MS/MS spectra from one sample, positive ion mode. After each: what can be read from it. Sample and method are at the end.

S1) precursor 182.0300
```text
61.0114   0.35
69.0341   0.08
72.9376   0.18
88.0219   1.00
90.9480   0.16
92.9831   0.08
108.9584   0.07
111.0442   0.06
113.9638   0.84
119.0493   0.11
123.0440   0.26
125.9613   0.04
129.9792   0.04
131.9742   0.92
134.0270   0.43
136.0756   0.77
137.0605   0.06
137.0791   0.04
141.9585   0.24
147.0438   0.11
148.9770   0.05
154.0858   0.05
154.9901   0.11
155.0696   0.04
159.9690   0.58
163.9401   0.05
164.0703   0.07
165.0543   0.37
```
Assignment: Peaks explained: 134.0270 C4H8NO2S+, 88.0219 C3H6NS+. Ion C5H12NO2S2+, likely [M+H]+ of C5H11NO2S2; structure open. Some main peaks are unassigned, so the spectrum may be mixed. The spectrum may be mixed. Eluted at 176 s. Energy setting: 30.

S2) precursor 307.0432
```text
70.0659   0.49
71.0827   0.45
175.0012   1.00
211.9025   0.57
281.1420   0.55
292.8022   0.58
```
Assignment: Best ion formula, uncertain: C10H12KN4O5+. Another ion of the same compound would help confirm this. Some main peaks are unassigned, so the spectrum may be mixed. Eluted at 178 s. Energy setting: 30.

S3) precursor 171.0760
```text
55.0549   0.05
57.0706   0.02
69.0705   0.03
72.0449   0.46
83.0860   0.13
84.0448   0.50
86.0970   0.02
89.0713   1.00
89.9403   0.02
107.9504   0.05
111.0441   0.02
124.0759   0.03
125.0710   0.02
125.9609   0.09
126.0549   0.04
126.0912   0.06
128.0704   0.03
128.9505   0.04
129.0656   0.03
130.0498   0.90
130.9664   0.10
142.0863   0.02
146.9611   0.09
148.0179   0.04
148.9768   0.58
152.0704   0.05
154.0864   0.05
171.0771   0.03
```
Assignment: Assigned ions: 130.0498 C5H8NO3+, 89.0713 C3H9N2O+, 84.0448 C4H6NO+, 83.0860 C6H11+, 72.0449 C3H6NO+, 55.0549 C4H7+. [M+H-H2O]+ of C7H12N2O4; best candidate, uncertain: Aceglutamide, CC(=O)NC(CCC(N)=O)C(=O)O. The spectrum may be mixed. Eluted at 174 s. Energy setting: 30.
Structure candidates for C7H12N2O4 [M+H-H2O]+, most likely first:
  Aceglutamide, CC(=O)NC(CCC(N)=O)C(=O)O, p=0.54
  none of these, p=0.46

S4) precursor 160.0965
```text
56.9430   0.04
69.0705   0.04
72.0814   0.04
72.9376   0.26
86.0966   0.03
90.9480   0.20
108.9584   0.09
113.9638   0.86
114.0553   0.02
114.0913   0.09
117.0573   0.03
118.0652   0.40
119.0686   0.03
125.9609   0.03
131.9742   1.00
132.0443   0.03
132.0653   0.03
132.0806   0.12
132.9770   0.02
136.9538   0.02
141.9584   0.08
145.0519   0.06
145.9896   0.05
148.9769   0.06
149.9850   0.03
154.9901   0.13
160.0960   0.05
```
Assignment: Peaks explained: 114.0913 C6H12NO+, 72.0814 C4H10N+. Best ion formula, uncertain: C7H14NO3+. Some main peaks are unassigned, so the spectrum may be mixed. The spectrum may be mixed. Eluted at 175 s. Energy setting: 30.

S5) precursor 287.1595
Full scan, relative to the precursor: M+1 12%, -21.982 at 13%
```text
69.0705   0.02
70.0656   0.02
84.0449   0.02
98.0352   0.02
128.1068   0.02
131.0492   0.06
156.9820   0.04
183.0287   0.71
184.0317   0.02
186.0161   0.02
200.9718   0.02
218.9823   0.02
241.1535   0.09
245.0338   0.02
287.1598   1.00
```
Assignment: Best ion formula, uncertain: C13H23N2O5+. Another ion of the same compound would help confirm this. Eluted at 173 s. Energy setting: 30.

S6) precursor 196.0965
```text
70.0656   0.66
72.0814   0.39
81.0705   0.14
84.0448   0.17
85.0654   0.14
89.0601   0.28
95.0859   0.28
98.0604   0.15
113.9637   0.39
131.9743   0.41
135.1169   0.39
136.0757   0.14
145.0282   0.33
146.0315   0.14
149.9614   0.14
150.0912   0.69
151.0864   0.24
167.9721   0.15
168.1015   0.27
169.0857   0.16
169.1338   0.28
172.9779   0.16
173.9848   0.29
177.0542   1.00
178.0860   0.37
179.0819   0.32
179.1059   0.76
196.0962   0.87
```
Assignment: Fragment formulas: 150.0912 C9H12NO+, 70.0656 C4H8N+. Best ion formula, uncertain: C10H14NO3+. The spectrum may be mixed. Eluted at 176 s. Energy setting: 30.

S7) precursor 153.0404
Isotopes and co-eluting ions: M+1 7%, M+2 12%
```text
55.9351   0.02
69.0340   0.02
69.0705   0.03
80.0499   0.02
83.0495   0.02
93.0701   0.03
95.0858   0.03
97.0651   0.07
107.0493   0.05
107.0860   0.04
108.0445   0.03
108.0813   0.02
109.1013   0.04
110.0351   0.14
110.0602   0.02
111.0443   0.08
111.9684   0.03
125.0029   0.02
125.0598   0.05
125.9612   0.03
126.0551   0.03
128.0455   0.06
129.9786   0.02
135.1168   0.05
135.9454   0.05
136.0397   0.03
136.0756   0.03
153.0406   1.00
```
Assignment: Best ion formula, uncertain: C5H5N4O2+. Eluted at 171 s. Energy setting: 30.

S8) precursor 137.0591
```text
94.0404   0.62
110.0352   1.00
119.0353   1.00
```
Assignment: Ion C8H9O2+, likely [M+H]+ of C8H8O2; structure open. The spectrum may be mixed. Eluted at 173 s. Energy setting: 30.

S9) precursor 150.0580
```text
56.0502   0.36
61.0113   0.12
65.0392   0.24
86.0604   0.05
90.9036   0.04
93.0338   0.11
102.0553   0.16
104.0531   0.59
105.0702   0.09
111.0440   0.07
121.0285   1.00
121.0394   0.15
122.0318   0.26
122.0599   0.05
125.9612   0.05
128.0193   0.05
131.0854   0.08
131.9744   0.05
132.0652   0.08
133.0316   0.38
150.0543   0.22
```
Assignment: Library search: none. Formula: undetermined. Mass differences fit NH3 to 133.0316, CH2O2 to 104.0531. Low-mass fragments fit 102.0553 C4H8NO2+, 56.0502 C3H6N+. The spectrum may be mixed. Eluted at 173 s. Energy setting: 30.

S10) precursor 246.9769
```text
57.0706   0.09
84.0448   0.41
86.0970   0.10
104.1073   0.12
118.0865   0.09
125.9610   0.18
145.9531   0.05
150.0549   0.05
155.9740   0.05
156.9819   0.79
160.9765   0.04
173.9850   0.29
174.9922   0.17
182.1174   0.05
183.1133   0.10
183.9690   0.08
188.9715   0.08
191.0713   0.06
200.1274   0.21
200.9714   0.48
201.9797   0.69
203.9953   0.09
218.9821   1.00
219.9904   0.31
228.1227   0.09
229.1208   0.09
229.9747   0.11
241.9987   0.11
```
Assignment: Likely iron adduct ion: FeC6H9NO6+. Eluted at 176 s. Energy setting: 30.

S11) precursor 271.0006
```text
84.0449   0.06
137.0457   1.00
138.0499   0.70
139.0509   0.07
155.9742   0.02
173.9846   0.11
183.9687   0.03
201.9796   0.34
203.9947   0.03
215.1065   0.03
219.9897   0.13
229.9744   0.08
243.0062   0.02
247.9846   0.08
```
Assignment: Likely metal adduct ion. Eluted at 175 s. Energy setting: 30.

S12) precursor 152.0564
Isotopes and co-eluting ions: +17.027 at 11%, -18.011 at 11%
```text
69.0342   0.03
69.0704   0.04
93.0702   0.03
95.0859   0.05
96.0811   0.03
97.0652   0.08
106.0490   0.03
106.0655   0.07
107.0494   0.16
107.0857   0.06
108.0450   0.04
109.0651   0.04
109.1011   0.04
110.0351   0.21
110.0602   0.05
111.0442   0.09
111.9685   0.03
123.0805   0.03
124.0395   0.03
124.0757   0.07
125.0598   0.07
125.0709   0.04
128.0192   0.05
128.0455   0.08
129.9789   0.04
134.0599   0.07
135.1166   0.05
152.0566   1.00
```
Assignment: Best ion formula, uncertain: C5H6N5O+. Possibly formed in the source. Eluted at 173 s. Energy setting: 30.

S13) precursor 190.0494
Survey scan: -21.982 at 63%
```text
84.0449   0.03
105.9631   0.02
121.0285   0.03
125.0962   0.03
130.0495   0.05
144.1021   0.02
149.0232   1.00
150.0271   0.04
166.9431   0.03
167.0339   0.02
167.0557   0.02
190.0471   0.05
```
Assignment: Best ion formula, uncertain: C10H8NO3+. Eluted at 179 s. Energy setting: 30.

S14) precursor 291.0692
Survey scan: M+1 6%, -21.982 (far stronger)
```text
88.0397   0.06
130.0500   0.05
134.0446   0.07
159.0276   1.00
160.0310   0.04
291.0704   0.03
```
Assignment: Tentatively Inosine, O=c1nc[nH]c2c1ncn2C1OC(CO)C(O)C1O or a related isomer (C10H12N4O5, [M+Na]+). Eluted at 171 s. Energy setting: 30.
Structure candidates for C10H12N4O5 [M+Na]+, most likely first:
  Inosine, O=c1nc[nH]c2c1ncn2C1OC(CO)C(O)C1O, p=0.48
  Allopurinol riboside, OCC1OC(n2ncc3c(O)ncnc32)C(O)C1O, p=0.08
  none of these, p=0.44

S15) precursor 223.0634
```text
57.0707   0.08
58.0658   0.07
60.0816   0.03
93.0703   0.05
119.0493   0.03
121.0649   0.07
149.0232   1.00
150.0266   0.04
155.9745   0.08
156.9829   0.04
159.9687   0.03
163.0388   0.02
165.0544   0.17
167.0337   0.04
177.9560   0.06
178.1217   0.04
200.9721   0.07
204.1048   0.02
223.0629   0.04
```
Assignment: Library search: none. Formula: undetermined. Low-mass fragments fit 121.0649 C8H9O+, 93.0703 C7H9+, 58.0658 C3H8N+. The spectrum may be mixed. Eluted at 172 s. Energy setting: 30.

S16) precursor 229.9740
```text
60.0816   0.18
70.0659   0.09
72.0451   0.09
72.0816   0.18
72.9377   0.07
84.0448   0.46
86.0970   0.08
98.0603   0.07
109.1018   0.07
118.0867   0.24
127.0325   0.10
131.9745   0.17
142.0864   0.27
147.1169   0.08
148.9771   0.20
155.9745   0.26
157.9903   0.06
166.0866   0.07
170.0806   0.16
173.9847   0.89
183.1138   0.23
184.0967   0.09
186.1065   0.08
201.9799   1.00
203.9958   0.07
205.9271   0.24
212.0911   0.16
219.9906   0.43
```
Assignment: Likely iron adduct ion: FeC6H8NO5+. Eluted at 173 s. Energy setting: 30.

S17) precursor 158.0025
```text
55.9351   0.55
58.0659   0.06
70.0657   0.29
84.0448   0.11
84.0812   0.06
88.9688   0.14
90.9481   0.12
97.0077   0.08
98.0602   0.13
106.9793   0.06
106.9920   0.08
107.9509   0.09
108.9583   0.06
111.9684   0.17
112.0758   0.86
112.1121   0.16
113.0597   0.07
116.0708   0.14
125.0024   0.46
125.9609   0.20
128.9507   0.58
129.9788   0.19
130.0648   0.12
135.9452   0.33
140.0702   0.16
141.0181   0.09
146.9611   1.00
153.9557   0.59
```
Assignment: Likely iron adduct ion: FeC5H10O2+. The spectrum may be mixed. Eluted at 172 s. Energy setting: 30.

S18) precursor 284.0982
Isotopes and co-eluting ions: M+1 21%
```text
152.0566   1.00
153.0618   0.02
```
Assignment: Tentatively Guanosine, Nc1nc2c(ncn2C2OC(CO)C(O)C2O)c(=O)[nH]1 or a related isomer (C10H13N5O5, [M+H]+). Eluted at 174 s. Energy setting: 30.
Structure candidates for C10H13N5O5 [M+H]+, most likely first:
  Guanosine, Nc1nc2c(ncn2C2OC(CO)C(O)C2O)c(=O)[nH]1, p=0.17
  Nc1c2ncn(C3OC(CO)C(O)C3O)c2nc[n+]1[O-], p=0.05
  Crotonoside, Nc1nc(O)nc2c1ncn2C1OC(CO)C(O)C1O, p=0.03
  none of these, p=0.75

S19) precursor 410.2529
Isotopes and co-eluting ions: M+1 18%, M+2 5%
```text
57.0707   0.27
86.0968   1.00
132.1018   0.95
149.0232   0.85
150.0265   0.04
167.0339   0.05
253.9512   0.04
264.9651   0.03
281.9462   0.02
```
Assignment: Fragment formulas: 132.1018 C6H14NO2+, 86.0968 C5H12N+. Best ion formula, uncertain: C22H36NO6+. Eluted at 179 s. Energy setting: 30.

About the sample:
Organism: Mus musculus
Acquired on: Thermo Q Exactive Orbitrap
Sample metadata: treatment: sham surgery; method: positive mode; time: day 21 after surgery; material: kidney; strain: C57BL/6; chromatography: Reversed phase; ACQUITY UPLC® HSS T3 column
Title: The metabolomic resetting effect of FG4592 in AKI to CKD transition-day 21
